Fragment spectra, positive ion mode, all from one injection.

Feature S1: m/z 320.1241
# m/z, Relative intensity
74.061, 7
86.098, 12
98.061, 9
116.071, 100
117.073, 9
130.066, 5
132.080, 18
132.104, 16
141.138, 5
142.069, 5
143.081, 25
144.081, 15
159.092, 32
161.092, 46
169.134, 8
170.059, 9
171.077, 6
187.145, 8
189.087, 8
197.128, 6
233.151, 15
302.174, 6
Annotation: Tentatively Tryptophyl-Aspartate, NC(Cc1c[nH]c2ccccc12)C(=O)NC(CC(=O)O)C(=O)O or a related isomer (C15H17N3O5, [M+H]+). Likely class: Carboxylic acids and derivatives. Elutes at 0.8 min.
Structure candidates for C15H17N3O5 [M+H]+, most likely first: Tryptophyl-Aspartate, NC(Cc1c[nH]c2ccccc12)C(=O)NC(CC(=O)O)C(=O)O (64%); something else (36%)
Peak formulas, by exact mass: 189.087 C7H13N2O4+; 171.077 C7H11N2O3+; 170.059 C11H8NO+; 161.092 C6H13N2O3+; 159.092 C10H11N2+; 144.081 C10H10N+; 143.081 C6H11N2O2+; 132.080 C9H10N+; 130.066 C9H8N+; 116.071 C5H10NO2+; 98.061 C5H8NO+

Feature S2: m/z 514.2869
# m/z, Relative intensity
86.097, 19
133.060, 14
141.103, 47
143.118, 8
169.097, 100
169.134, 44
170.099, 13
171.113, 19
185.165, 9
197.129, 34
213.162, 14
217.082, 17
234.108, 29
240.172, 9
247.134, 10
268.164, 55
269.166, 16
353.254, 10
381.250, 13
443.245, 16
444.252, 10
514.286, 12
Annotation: Likely formula C23H39N5O8 ([M+H]+, ion C23H40N5O8+). Elutes at 3.0 min.
Structure candidates for C23H39N5O8 [M+H]+, most likely first: CCCC(NC(=O)C1CCCN1C(=O)C(C)N)C(=O)NC(CC(C)C)C(=O)NC(CC(=O)O)C(=O)O (in silico) (9%); CC(N)C(=O)N1CCCC1C(=O)NC(C(=O)NC(CCC(=O)O)C(=O)NC(C(=O)O)C(C)C)C(C)C (in silico) (8%); something else (83%)
Peak formulas, by exact mass: 514.286 C23H40N5O8+ precursor; 247.134 C15H19O3+; 234.108 C8H16N3O5+; 217.082 C8H13N2O5+; 197.129 C10H17N2O2+; 185.165 C10H21N2O+; 171.113 C8H15N2O2+; 169.134 C9H17N2O+; 169.097 C8H13N2O2+; 143.118 C7H15N2O+; 133.060 C4H9N2O3+; 86.097 C5H12N+

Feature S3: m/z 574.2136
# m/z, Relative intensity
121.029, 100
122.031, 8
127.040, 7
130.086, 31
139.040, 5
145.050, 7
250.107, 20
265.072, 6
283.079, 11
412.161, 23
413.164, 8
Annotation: Likely formula C25H35NO14 ([M+H]+, ion C25H36NO14+). Elutes at 3.1 min.
Peak formulas, by exact mass: 412.161 C19H26NO9+; 265.072 C13H13O6+; 250.107 C13H16NO4+; 145.050 C6H9O4+; 139.040 C7H7O3+; 130.086 C6H12NO2+; 121.029 C7H5O2+

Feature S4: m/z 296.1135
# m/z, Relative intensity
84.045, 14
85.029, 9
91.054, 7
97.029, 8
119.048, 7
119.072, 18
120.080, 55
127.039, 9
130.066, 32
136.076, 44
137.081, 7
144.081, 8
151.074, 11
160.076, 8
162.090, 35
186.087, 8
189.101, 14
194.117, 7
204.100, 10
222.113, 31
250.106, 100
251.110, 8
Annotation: Likely formula C14H17NO6 ([M+H]+, ion C14H18NO6+). Likely class: Carboxylic acids and derivatives. Elutes at 1.6 min.
Structure candidates for C14H17NO6 [M+H]+, most likely first: 2-[[(1R)-1-carboxy-2-phenylethyl]amino]pentanedioic acid, O=C(O)CCC(NC(Cc1ccccc1)C(=O)O)C(=O)O (11%); something else (89%)
Peak formulas, by exact mass: 222.113 C12H16NO3+; 194.117 C11H16NO2+; 162.090 C10H12NO+; 160.076 C10H10NO+; 151.074 C9H11O2+; 144.081 C10H10N+; 136.076 C8H10NO+; 130.066 C9H8N+; 127.039 C6H7O3+; 120.080 C8H10N+; 97.029 C5H5O2+; 91.054 C7H7+; 85.029 C4H5O2+; 84.045 C4H6NO+

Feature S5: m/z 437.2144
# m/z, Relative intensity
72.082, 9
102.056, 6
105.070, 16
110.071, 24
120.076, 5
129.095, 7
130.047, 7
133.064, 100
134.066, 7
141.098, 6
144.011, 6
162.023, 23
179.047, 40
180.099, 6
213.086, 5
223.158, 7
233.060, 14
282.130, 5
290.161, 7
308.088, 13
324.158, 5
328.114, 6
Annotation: Fragments with one fitting formula: 110.071 C5H8N3+, 105.070 C8H9+. Often a marker: 110.071 (histidine immonium); isomers are possible. Elutes at 3.4 min.

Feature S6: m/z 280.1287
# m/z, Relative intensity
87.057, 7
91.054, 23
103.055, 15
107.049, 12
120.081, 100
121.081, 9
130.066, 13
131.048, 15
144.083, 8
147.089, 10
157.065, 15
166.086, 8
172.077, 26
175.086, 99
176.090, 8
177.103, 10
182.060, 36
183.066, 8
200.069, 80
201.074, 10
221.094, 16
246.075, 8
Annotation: Likely asparaginyl-phenylalanine, NC(=O)CC(N)C(=O)NC(Cc1ccccc1)C(=O)O or a close isomer (C13H17N3O4, [M+H]+). Likely class: Carboxylic acids and derivatives. Elutes at 0.9 min.
Structure candidates for C13H17N3O4 [M+H]+, most likely first: asparaginyl-phenylalanine, NC(=O)CC(N)C(=O)NC(Cc1ccccc1)C(=O)O (79%); something else (21%)
Peak formulas, by exact mass: 182.060 C12H8NO+; 177.103 C10H13N2O+; 175.086 C10H11N2O+; 172.077 C11H10NO+; 166.086 C9H12NO2+; 157.065 C11H9O+; 131.048 C7H5N3+•; 130.066 C9H8N+; 120.081 C8H10N+; 107.049 C7H7O+; 103.055 C8H7+; 91.054 C7H7+

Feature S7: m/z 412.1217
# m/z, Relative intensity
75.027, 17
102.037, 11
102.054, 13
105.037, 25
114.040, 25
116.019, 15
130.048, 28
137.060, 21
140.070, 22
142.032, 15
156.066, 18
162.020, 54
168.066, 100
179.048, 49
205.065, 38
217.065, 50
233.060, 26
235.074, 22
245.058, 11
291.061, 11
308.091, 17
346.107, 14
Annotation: Fragments with one fitting formula: 168.066 C8H10NO3+, 156.066 C7H10NO3+, 102.054 C4H8NO2+. Elutes at 0.8 min.

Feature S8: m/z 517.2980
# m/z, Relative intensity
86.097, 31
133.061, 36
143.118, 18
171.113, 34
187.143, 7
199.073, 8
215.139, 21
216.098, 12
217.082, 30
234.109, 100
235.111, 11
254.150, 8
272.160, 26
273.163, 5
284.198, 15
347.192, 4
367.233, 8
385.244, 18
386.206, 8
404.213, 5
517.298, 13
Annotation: Likely formula C22H40N6O8 ([M+H]+, ion C22H41N6O8+). A better scan would help confirm this. Elutes at 3.0 min.
Peak formulas, by exact mass: 517.298 C22H41N6O8+ precursor; 404.213 C16H30N5O7+; 385.244 C18H33N4O5+; 347.192 C14H27N4O6+; 284.198 C14H26N3O3+; 272.160 C12H22N3O4+; 254.150 C12H20N3O3+; 234.109 C8H16N3O5+; 217.082 C8H13N2O5+; 216.098 C8H14N3O4+; 215.139 C10H19N2O3+; 199.073 C9H7N6+; 171.113 C8H15N2O2+; 143.118 C7H15N2O+; 133.061 C4H9N2O3+; 86.097 C5H12N+

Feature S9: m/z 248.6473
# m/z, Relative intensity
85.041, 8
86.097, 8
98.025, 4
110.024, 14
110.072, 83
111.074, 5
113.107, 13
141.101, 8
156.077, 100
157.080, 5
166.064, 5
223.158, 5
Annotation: Unknown. Elutes at 1.2 min.

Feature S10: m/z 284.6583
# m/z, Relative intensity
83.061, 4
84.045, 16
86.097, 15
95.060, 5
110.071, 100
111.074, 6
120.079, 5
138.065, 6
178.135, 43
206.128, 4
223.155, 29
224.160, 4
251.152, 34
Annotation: Fragments with one fitting formula: 84.045 C4H6NO+. Often a marker: 84.045 (glutamate or glutamine fragment); isomers are possible. Elutes at 3.4 min.

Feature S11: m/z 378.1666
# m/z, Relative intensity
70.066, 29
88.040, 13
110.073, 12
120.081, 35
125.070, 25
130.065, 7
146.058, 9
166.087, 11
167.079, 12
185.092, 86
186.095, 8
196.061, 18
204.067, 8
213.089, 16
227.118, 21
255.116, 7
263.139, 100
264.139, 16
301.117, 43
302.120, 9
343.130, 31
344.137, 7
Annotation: Tentatively Asp-Pro-Phe, NC(CC(=O)O)C(=O)N1CCCC1C(=O)NC(Cc1ccccc1)C(=O)O or a related isomer (C18H23N3O6, [M+H]+). Likely class: Polypeptides. Elutes at 3.1 min.
Structure candidates for C18H23N3O6 [M+H]+, most likely first: Asp-Pro-Phe, NC(CC(=O)O)C(=O)N1CCCC1C(=O)NC(Cc1ccccc1)C(=O)O (51%); something else (49%)
Peak formulas, by exact mass: 343.130 C18H19N2O5+; 301.117 C16H17N2O4+; 263.139 C14H19N2O3+; 227.118 C14H15N2O+; 204.067 C11H10NO3+; 196.061 C9H10NO4+; 185.092 C8H13N2O3+; 130.065 C9H8N+; 125.070 C6H9N2O+; 120.081 C8H10N+; 88.040 C3H6NO2+; 70.066 C4H8N+

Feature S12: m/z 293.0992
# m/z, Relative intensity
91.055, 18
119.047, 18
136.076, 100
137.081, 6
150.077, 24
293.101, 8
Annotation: Fragments with one fitting formula: 136.076 C8H10NO+, 91.055 C7H7+. Often a marker: 136.076 (tyrosine immonium), 91.055 (benzyl or tropylium); isomers are possible. Elutes at 2.1 min.

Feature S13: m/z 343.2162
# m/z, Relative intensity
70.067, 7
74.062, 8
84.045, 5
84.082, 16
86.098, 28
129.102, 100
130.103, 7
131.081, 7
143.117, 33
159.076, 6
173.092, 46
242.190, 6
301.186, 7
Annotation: Fragments with one fitting formula: 131.081 C5H11N2O2+, 129.102 C6H13N2O+, 84.045 C4H6NO+. Elutes at 3.1 min.

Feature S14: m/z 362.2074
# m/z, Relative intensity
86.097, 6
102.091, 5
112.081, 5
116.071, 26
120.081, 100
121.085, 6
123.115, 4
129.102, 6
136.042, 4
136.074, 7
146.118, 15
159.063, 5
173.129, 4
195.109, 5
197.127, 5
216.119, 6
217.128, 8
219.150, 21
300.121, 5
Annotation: Tentatively Phe-Val-Pro, CC(C)C(NC(=O)C(N)Cc1ccccc1)C(=O)N1CCCC1C(=O)O or a related isomer (C19H27N3O4, [M+H]+). Likely class: Carboxylic acids and derivatives. Elutes at 3.2 min.
Structure candidates for C19H27N3O4 [M+H]+, most likely first: Phe-Val-Pro, CC(C)C(NC(=O)C(N)Cc1ccccc1)C(=O)N1CCCC1C(=O)O (52%); Val-Phe-Pro, CC(C)C(N)C(=O)NC(Cc1ccccc1)C(=O)N1CCCC1C(=O)O (3%); something else (45%)
Peak formulas, by exact mass: 219.150 C13H19N2O+; 173.129 C8H17N2O2+; 146.118 C7H16NO2+; 129.102 C6H13N2O+; 120.081 C8H10N+; 116.071 C5H10NO2+; 102.091 C5H12NO+; 86.097 C5H12N+

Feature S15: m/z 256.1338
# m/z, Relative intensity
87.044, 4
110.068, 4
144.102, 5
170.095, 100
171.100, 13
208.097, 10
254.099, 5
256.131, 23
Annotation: Best ion formula, uncertain: C16H18NO2+. Elutes at 3.3 min.

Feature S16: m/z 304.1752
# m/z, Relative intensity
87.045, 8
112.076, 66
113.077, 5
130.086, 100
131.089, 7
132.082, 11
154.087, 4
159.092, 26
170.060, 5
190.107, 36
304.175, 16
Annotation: Best ion formula, uncertain: C14H26NO6+. Elutes at 3.2 min.
Peak formulas, by exact mass: 304.175 C14H26NO6+ precursor; 190.107 C8H16NO4+; 154.087 C8H12NO2+; 132.082 C9H10N+; 130.086 C6H12NO2+; 112.076 C6H10NO+; 87.045 C4H7O2+

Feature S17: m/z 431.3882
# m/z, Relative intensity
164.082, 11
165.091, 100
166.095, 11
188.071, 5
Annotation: Candidate ion formulas, none certain: C29H51O2+, score 0.23. Elutes at 1.0 min.

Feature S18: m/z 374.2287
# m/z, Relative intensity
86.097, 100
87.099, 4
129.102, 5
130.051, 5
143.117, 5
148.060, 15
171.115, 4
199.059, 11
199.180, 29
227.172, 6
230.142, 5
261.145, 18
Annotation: Tentatively Ile-Leu-Glu, CCC(C)C(N)C(=O)NC(CC(C)C)C(=O)NC(CCC(=O)O)C(=O)O or a related isomer (C17H31N3O6, [M+H]+). Elutes at 1.3 min.
Structure candidates for C17H31N3O6 [M+H]+, most likely first: Ile-Ile-Glu, CCC(C)C(N)C(=O)NC(C(=O)NC(CCC(=O)O)C(=O)O)C(C)CC (6%); Leu-Leu-Glu, CC(C)CC(N)C(=O)NC(CC(C)C)C(=O)NC(CCC(=O)O)C(=O)O (6%); Ile-Leu-Glu, CCC(C)C(N)C(=O)NC(CC(C)C)C(=O)NC(CCC(=O)O)C(=O)O (5%); something else (83%)
Peak formulas, by exact mass: 261.145 C11H21N2O5+; 199.180 C11H23N2O+; 199.059 C7H9N3O4+•; 148.060 C5H10NO4+; 143.117 C7H15N2O+; 129.102 C6H13N2O+; 86.097 C5H12N+

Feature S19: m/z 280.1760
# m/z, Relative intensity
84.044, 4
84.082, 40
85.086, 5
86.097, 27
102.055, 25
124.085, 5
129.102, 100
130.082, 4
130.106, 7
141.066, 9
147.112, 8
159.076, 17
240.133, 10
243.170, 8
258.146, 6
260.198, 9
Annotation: Fragments with one fitting formula: 102.055 C4H8NO2+, 86.097 C5H12N+. Often a marker: 86.097 (leucine or isoleucine immonium); isomers are possible. Elutes at 2.9 min.

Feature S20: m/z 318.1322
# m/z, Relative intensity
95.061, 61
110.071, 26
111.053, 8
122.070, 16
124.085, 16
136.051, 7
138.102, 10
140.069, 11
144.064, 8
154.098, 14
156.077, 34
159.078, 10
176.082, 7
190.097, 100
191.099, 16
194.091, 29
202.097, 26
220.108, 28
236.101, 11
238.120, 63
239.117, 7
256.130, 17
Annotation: Fragments with one fitting formula: 138.102 C7H12N3+, 110.071 C5H8N3+, 95.061 C5H7N2+. Often a marker: 110.071 (histidine immonium); isomers are possible. Elutes at 0.2 min.

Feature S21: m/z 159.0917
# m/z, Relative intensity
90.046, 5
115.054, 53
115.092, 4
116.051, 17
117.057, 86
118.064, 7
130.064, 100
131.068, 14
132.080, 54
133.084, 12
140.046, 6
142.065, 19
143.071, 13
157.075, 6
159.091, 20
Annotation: Best ion formula, uncertain: C10H11N2+. Possibly formed in the source. Elutes at 1.0 min.
Peak formulas, by exact mass: 159.091 C10H11N2+ precursor; 142.065 C10H8N+; 132.080 C9H10N+; 130.064 C9H8N+; 117.057 C8H7N+•; 115.054 C9H7+

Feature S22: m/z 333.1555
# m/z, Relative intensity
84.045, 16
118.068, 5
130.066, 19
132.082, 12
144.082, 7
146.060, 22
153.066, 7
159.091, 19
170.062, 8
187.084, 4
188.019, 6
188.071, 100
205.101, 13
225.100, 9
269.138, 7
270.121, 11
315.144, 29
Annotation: Tentatively Glutaminyl-tryptophan, NC(=O)CCC(N)C(=O)NC(Cc1c[nH]c2ccccc12)C(=O)O or a related isomer (C16H20N4O4, [M+H]+). Likely class: Carboxylic acids and derivatives. Elutes at 1.7 min.
Structure candidates for C16H20N4O4 [M+H]+, most likely first: Glutaminyl-tryptophan, NC(=O)CCC(N)C(=O)NC(Cc1c[nH]c2ccccc12)C(=O)O (62%); NC(=O)C(N)CCC(=O)NC(Cc1c[nH]c2ccccc12)C(=O)O (4%); something else (34%)
Peak formulas, by exact mass: 315.144 C16H19N4O3+; 188.071 C11H10NO2+; 159.091 C10H11N2+; 153.066 C7H9N2O2+; 146.060 C9H8NO+; 130.066 C9H8N+

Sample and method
Source given for the study: food metagenome
Mass spectrometer: maXis
Preparation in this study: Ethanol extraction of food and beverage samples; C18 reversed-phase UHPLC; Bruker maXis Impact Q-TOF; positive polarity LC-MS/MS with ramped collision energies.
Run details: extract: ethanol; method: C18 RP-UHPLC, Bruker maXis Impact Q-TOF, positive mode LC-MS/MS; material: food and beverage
Dataset: Global Foodomics dataset 3500
